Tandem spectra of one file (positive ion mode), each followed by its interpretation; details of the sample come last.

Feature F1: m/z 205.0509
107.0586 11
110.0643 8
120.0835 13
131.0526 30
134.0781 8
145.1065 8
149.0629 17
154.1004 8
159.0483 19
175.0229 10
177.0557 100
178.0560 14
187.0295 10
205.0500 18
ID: Tentative composition C11H9O4+. This spectrum alone may not be enough to confirm it. Retention 169 s.

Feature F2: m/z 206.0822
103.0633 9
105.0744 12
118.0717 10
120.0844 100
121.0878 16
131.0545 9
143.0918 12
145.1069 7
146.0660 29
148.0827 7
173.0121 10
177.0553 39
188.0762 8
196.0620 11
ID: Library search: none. No confident formula. Retention 163 s.

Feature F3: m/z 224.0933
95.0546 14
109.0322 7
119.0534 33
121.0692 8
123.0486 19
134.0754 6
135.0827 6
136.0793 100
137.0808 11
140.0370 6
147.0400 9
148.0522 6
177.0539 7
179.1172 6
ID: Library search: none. Tentative formulas, best first: C8H18NO4S+ (score 0.18, explains 48%). Retention 66 s.

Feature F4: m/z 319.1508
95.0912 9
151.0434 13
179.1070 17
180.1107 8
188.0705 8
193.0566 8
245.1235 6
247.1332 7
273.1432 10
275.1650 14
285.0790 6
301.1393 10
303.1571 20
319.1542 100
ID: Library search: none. No confident formula. Retention 180 s.

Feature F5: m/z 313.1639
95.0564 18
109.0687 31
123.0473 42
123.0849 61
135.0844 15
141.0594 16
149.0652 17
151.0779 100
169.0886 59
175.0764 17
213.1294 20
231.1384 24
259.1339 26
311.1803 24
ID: C16H25O6+; most likely C16H24O6 as [M+H]+. No structure assigned. Some main peaks are unassigned, so the spectrum may be mixed. Retention 188 s.

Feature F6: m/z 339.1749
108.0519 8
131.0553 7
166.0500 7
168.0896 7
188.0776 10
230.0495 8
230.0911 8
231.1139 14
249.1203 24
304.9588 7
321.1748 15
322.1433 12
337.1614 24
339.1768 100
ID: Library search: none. No confident formula. Retention 147 s.

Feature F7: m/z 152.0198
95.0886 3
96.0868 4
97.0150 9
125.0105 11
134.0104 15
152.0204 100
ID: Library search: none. No confident formula. Losses from the precursor: H2O to 134.0104, HCN to 125.0105. Retention 145 s.

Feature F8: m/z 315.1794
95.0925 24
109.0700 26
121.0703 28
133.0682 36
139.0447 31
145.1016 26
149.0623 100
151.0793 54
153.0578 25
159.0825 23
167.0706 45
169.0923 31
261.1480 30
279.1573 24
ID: C16H27O6+; most likely C16H26O6 as [M+H]+. No structure assigned. Some main peaks are unassigned, so the spectrum may be mixed. Retention 165 s.

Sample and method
Source: Trachymyrmex septentrionalis fungus garden with Trichoderma
Instrument: impact
Run details: material: fungus garden; extract: dichloromethane-methanol 2:1
Title: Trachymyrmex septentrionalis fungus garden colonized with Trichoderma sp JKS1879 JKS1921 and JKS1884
